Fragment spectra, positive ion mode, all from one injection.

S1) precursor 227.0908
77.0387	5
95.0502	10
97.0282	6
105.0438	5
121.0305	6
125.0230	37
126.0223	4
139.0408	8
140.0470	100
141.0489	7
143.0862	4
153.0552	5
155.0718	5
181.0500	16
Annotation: Tentatively ethyl 4-hydroxy-3,5-dimethoxybenzoate, CCOC(=O)c1cc(OC)c(O)c(OC)c1 (C11H14O5, [M+H]+). Likely class: Benzene and substituted derivatives. Retention 4.7 min.
Candidates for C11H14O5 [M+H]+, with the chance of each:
  ethyl 4-hydroxy-3,5-dimethoxybenzoate, CCOC(=O)c1cc(OC)c(O)c(OC)c1: 66%
  COc1cc(C(=O)CCO)cc(OC)c1O: 8%
  other: 26%
Peak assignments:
  77.0387: C6H5+
  97.0282: C5H5O2+
  125.0230: C6H5O3+
  140.0470: C7H8O3+•
  153.0552: C8H9O3+ (C3H6O2 lost)
  181.0500: C9H9O4+ (C2H6O lost)

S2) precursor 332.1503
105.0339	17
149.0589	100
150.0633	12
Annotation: Likely Diethylene glycol dibenzoate, O=C(OCCOCCOC(=O)c1ccccc1)c1ccccc1 or a close isomer (C18H18O5, [M+NH4]+). Likely class: Benzene and substituted derivatives. Retention 5.2 min.
Candidates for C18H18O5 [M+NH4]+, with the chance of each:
  Diethylene glycol dibenzoate, O=C(OCCOCCOC(=O)c1ccccc1)c1ccccc1: 49%
  other: 51%
Peak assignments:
  105.0339: C7H5O+
  149.0589: C9H9O2+

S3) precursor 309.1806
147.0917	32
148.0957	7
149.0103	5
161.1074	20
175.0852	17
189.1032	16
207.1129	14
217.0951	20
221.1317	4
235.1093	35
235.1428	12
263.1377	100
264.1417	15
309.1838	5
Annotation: Mass differences fit C2H6O to 263.1377. Low-mass fragments fit 161.1074 C10H13N2+, 147.0917 C9H11N2+. Retention 6.0 min.

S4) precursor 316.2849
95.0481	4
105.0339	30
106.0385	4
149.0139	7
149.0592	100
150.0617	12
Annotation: Tentative composition C18H38NO3+. Retention 6.3 min.

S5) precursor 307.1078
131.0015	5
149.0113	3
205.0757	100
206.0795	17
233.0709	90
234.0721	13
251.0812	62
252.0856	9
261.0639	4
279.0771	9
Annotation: Likely formula C18H14N2O3 ([M+H]+, ion C18H15N2O3+). Retention 6.4 min.
Peak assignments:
  205.0757: C14H9N2+
  233.0709: C15H9N2O+ (C3H6O2 lost)
  251.0812: C15H11N2O2+ (C3H4O lost)
  279.0771: C16H11N2O3+ (C2H4 lost)

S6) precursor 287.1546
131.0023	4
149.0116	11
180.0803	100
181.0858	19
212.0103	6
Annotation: Tentative composition C20H19N2+. Retention 7.5 min.
Candidates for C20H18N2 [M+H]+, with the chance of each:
  N-(benzhydrylideneamino)-N-methylaniline, CN(N=C(c1ccccc1)c1ccccc1)c1ccccc1: 19%
  3-methyl-N-(3-methylphenyl)-9H-indeno[2,3-c]pyridin-9-amine, Cc1cccc(NC2c3ccccc3-c3cc(C)ncc32)c1: 4%
  other: 77%
Peak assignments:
  180.0803: C13H10N+

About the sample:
Source given for the study: food metagenome
Instrument: maXis
Preparation in this study: Standard global foodomics ethanol extraction; C18 reversed-phase UHPLC; Bruker maXis Impact QTOF, positive polarity LC-MS/MS.
Material: red wine
Method: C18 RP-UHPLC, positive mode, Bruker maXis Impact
Extract: ethanol extraction
Beverage category: red wine
Title: GFOP beverage
